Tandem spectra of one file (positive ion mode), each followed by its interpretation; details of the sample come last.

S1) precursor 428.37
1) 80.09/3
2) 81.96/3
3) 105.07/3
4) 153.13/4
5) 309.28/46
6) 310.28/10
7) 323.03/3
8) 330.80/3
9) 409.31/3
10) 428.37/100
Best ion formula, uncertain: C25H50NO4+. RT 13.4 min.

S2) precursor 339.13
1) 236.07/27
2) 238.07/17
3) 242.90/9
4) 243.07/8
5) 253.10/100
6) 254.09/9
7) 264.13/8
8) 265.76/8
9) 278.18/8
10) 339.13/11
Best ion formula, uncertain: C19H19N2O4+. RT 10.1 min.

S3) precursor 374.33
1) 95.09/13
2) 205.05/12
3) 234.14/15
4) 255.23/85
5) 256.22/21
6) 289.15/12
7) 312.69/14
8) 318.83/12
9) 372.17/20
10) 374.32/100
Best ion formula, uncertain: C21H44NO4+. RT 12.1 min.

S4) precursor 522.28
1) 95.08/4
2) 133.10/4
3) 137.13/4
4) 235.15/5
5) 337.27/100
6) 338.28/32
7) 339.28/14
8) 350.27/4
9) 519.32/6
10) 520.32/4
Best ion formula, uncertain: C24H45NO9P+. RT 16.5 min.

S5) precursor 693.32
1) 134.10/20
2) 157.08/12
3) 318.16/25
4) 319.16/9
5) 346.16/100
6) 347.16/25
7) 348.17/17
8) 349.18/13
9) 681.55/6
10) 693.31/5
Best ion formula, uncertain: C42H41N6O4+. RT 11.6 min.
Ranked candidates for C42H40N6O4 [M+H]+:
  Ditryptophenaline, CN1C(=O)C2CC3(C45CC6C(=O)N(C)C(Cc7ccccc7)C(=O)N6C4Nc4ccccc45)c4ccccc4NC3N2C(=O)C1Cc1ccccc1 0.31
  Cc1cccc2c1C1(C34CC5C(=O)NC(Cc6ccccc6)C(=O)N5C3Nc3cccc(C)c34)CC3C(=O)NC(Cc4ccccc4)C(=O)N3C1N2 0.12
  Cc1ccccc1CC1NC(=O)C2CC3(C45CC6C(=O)NC(Cc7ccccc7C)C(=O)N6C4Nc4ccccc45)c4ccccc4NC3N2C1=O 0.10
  Cc1ccc2c(c1)C1(C34CC5C(=O)NC(Cc6ccccc6)C(=O)N5C3Nc3ccc(C)cc34)CC3C(=O)NC(Cc4ccccc4)C(=O)N3C1N2 0.04
  not listed 0.43

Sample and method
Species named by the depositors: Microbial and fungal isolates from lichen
Instrument: maXis
Study design: Microbial isolates (bacteria, fungi, cyanobacteria) were cultured from a Peltigera hymenina lichen on different agar media and extracted for LC-MS/MS. The data were co-networked with lichen scrape spectra to assign molecules to producer microbes.
Sample: material: agar culture extract
Data set: Lichen isolates
